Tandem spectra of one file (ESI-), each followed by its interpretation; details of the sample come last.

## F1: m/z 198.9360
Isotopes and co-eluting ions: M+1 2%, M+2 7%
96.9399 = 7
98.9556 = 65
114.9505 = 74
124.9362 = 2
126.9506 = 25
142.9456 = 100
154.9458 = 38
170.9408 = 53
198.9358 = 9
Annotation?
Reads as inorganic or metal-containing ion. Elutes at 223 s. Collision energy 40.

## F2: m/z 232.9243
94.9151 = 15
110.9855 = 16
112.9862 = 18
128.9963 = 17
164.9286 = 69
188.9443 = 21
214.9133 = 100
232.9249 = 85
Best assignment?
Reads as inorganic or metal-containing ion. The spectrum may be mixed. Elutes at 223 s. Collision energy 40.

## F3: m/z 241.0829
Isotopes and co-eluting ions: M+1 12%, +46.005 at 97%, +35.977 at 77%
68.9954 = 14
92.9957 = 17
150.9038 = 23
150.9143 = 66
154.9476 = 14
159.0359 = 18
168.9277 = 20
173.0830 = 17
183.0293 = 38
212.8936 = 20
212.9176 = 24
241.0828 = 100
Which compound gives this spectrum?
Reads as inorganic or metal-containing ion. A better scan would help confirm this. Elutes at 223 s. Collision energy 40.

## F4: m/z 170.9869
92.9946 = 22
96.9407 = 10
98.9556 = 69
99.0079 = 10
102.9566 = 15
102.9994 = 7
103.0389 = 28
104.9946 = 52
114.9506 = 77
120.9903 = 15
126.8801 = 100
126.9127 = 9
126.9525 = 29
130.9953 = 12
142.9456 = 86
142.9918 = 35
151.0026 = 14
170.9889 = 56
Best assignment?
Precursor loses CO to 142.9918. The spectrum may be mixed. Elutes at 223 s. Collision energy 40.

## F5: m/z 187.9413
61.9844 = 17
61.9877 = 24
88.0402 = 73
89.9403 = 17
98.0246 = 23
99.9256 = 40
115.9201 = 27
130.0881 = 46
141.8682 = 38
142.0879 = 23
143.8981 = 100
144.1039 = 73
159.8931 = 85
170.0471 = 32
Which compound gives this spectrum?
Reads as inorganic or metal-containing ion. The spectrum may be mixed. Elutes at 223 s. Collision energy 40.

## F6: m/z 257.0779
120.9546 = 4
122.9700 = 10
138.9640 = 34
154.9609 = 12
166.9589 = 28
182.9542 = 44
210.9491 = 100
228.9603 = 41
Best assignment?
Reads as inorganic or metal-containing ion. The spectrum may be mixed. Elutes at 223 s. Collision energy 40.

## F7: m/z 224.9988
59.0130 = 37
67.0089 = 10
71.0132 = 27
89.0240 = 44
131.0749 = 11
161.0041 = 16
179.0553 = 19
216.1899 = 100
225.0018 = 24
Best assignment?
Unknown. The spectrum may be mixed. Elutes at 224 s. Collision energy 40.

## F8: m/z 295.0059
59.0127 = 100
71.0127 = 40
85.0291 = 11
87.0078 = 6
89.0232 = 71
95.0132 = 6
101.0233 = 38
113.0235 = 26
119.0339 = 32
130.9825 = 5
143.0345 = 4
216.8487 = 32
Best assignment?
Unknown. The spectrum may be mixed. Elutes at 224 s. Collision energy 40.

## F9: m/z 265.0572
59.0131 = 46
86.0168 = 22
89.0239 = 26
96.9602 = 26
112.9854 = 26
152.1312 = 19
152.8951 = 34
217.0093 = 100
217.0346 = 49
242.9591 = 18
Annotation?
Unassigned. The spectrum may be mixed. Elutes at 224 s. Collision energy 40.

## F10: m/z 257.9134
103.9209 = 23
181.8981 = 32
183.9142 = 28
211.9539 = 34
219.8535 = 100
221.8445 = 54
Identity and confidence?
Reads as inorganic or metal-containing ion. A better scan would help confirm this. The spectrum may be mixed. Elutes at 224 s. Collision energy 40.

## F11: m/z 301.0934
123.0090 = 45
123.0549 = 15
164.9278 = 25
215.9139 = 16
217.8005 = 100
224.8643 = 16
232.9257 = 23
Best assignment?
Ion formula C13H17O8-; adduct and structure open. A better scan would help confirm this. Some main peaks are unassigned, so the spectrum may be mixed. The spectrum may be mixed. Elutes at 224 s. Collision energy 40.

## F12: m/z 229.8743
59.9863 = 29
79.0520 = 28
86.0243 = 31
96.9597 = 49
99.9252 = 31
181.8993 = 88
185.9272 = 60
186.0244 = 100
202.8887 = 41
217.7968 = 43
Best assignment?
Reads as inorganic or metal-containing ion. The spectrum may be mixed. Elutes at 224 s. Collision energy 40.

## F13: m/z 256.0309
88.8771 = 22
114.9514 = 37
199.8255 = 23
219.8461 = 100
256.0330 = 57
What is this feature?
Reads as inorganic or metal-containing ion. The spectrum may be mixed. Elutes at 224 s. Collision energy 40.

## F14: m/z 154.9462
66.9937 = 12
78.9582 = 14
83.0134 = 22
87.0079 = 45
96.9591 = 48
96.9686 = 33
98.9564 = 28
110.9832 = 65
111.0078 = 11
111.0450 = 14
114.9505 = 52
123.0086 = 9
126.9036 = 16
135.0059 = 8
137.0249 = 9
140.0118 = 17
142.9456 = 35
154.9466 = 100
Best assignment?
No annotation. The spectrum may be mixed. Elutes at 225 s. Collision energy 40.

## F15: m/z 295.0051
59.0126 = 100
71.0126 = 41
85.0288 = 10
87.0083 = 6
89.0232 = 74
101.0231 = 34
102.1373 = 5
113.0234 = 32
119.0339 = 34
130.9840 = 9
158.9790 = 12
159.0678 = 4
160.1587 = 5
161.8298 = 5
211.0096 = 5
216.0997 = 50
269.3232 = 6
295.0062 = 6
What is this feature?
Unknown. The spectrum may be mixed. Elutes at 225 s. Collision energy 40.

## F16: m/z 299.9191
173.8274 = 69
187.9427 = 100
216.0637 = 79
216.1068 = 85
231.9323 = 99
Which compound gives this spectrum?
Reads as inorganic or metal-containing ion. The spectrum may be mixed. Elutes at 225 s. Collision energy 40.

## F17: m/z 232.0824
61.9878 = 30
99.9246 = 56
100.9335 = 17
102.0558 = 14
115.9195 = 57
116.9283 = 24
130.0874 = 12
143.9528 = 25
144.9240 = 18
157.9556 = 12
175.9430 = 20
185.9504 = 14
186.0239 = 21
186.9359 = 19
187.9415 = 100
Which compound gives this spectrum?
Reads as inorganic or metal-containing ion. The spectrum may be mixed. Elutes at 225 s. Collision energy 40.

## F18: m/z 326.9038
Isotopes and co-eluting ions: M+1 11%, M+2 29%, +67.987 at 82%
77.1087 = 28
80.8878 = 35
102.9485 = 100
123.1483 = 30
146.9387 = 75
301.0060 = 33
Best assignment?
Reads as inorganic or metal-containing ion. Elutes at 225 s. Collision energy 40.

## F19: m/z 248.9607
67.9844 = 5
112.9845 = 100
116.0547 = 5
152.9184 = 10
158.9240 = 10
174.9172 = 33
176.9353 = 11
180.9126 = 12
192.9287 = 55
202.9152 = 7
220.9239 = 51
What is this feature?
Reads as inorganic or metal-containing ion. The spectrum may be mixed. Elutes at 226 s. Collision energy 40.

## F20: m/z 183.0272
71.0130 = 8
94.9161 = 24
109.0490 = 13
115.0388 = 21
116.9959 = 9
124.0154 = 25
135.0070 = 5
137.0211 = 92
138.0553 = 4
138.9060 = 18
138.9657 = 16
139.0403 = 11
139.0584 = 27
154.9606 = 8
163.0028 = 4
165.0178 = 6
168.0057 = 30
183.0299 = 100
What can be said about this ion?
Precursor loses CH2O2 to 137.0211. The spectrum may be mixed. Elutes at 226 s. Collision energy 40.

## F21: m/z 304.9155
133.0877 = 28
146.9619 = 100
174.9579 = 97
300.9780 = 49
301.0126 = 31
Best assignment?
Reads as inorganic or metal-containing ion. The spectrum may be mixed. Elutes at 226 s. Collision energy 40.

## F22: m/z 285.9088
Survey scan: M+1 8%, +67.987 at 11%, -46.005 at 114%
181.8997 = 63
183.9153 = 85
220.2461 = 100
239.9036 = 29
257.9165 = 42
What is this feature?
Reads as inorganic or metal-containing ion. Elutes at 226 s. Collision energy 40.

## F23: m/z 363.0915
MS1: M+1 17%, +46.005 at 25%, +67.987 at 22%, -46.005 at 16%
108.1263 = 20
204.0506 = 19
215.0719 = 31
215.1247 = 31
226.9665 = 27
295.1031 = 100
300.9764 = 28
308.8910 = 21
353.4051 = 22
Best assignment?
Tentative composition C12H20NaO11-. This ion alone may not settle the call. Elutes at 227 s. Collision energy 40.

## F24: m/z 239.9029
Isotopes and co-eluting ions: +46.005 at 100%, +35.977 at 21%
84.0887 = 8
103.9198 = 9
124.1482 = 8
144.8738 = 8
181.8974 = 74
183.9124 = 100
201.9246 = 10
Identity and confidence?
Reads as inorganic or metal-containing ion. Elutes at 227 s. Collision energy 40.

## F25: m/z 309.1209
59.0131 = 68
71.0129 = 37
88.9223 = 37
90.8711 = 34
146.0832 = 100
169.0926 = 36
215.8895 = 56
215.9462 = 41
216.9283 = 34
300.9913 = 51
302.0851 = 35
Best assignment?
Tentative composition C12H21O9-. A better scan would help confirm this. The spectrum may be mixed. Elutes at 227 s. Collision energy 40.

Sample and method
Source: Triticum aestivum
Mass spectrometer: Thermo Q Exactive HF-X Orbitrap
Strain: Zhoumai 22
Extract: 80% methanol
Method: negative polarity, C18
Material: grain
This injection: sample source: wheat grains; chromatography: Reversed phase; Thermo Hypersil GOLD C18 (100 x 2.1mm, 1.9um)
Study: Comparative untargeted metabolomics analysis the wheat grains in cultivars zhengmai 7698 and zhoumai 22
